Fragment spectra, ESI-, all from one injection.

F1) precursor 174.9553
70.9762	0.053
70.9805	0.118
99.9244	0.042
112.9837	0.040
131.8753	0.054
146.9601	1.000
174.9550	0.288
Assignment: Reads as inorganic or metal-containing ion. A better scan would help confirm this. Confidence 0.78. Elutes at 25.4 min. Energy setting: 21.5.

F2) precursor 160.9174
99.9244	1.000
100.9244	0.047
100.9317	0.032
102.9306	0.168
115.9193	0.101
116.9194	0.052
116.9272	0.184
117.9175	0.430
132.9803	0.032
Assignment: Reads as inorganic or metal-containing ion. Confidence 0.80. The spectrum may be mixed. Elutes at 25.4 min. Energy setting: 21.5.

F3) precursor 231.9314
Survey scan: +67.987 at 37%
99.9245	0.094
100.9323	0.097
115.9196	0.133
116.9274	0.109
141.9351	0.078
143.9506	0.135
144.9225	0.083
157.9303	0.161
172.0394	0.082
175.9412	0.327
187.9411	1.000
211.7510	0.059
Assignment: Reads as inorganic or metal-containing ion. Confidence 0.80. Elutes at 25.4 min. Energy setting: 21.5.

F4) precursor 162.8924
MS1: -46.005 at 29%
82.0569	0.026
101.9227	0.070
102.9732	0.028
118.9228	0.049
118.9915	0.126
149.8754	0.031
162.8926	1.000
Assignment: Reads as inorganic or metal-containing ion. Confidence 0.65. Elutes at 25.4 min. Energy setting: 21.5.

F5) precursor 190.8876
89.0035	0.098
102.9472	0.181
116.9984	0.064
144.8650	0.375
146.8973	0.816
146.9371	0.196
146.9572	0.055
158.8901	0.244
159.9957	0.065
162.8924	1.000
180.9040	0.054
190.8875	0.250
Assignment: Reads as inorganic or metal-containing ion. Confidence 0.80. The spectrum may be mixed. Elutes at 25.5 min. Energy setting: 21.5.

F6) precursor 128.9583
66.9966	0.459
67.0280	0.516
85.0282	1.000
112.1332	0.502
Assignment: Reads as inorganic or metal-containing ion. A better scan would help confirm this. Confidence 0.78. The spectrum may be mixed. Elutes at 25.5 min. Energy setting: 21.5.

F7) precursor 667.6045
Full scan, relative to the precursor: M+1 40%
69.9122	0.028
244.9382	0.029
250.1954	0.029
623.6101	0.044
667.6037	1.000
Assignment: Reads as inorganic or metal-containing ion. Confidence 0.65. Elutes at 25.5 min. Energy setting: 21.5.

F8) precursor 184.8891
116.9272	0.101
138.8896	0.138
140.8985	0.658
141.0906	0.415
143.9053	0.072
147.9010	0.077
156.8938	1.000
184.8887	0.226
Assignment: Neutral losses: CO to 156.8938, CO2 to 140.8985. Elutes at 25.5 min. Energy setting: 21.5.

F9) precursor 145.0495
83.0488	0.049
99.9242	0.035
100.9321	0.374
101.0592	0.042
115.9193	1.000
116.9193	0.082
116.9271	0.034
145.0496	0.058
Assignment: Reads as inorganic or metal-containing ion. Confidence 0.80. The spectrum may be mixed. Elutes at 25.5 min. Energy setting: 21.5.

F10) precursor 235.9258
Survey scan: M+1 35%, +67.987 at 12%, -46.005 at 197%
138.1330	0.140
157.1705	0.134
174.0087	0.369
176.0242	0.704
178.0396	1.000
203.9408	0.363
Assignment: Reads as inorganic or metal-containing ion. A better scan would help confirm this. Confidence 0.78. Elutes at 25.5 min. Energy setting: 21.5.

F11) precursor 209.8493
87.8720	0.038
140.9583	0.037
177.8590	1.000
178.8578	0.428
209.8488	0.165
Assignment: Reads as inorganic or metal-containing ion. A better scan would help confirm this. Confidence 0.78. Elutes at 25.5 min. Energy setting: 21.5.

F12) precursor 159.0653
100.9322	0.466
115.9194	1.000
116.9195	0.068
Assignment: Reads as inorganic or metal-containing ion. Confidence 0.80. The spectrum may be mixed. Elutes at 25.5 min. Energy setting: 21.5.

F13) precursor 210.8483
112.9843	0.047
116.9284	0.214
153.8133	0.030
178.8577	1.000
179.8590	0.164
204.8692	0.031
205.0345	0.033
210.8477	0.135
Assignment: Reads as inorganic or metal-containing ion. Confidence 0.80. The spectrum may be mixed. Elutes at 25.6 min. Energy setting: 21.5.

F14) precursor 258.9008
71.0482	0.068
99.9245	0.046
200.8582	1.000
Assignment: Reads as inorganic or metal-containing ion. A better scan would help confirm this. Confidence 0.78. Elutes at 25.6 min. Energy setting: 21.5.

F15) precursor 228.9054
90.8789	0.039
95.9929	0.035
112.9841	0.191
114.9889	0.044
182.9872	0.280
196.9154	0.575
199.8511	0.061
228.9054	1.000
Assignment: Reads as inorganic or metal-containing ion. Confidence 0.80. Elutes at 25.6 min. Energy setting: 21.5.

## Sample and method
Sample origin: Solanum lycopersicum
Mass spectrometer: Thermo Q Exactive Plus Orbitrap
Study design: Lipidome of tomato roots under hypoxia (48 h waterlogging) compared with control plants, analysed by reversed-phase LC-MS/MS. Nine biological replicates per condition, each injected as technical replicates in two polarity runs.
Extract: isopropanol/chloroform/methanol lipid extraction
Treatment: hypoxia (48 h waterlogging)
Method: C30 reversed phase, negative mode
Strain: Moneymaker
Material: roots
Title: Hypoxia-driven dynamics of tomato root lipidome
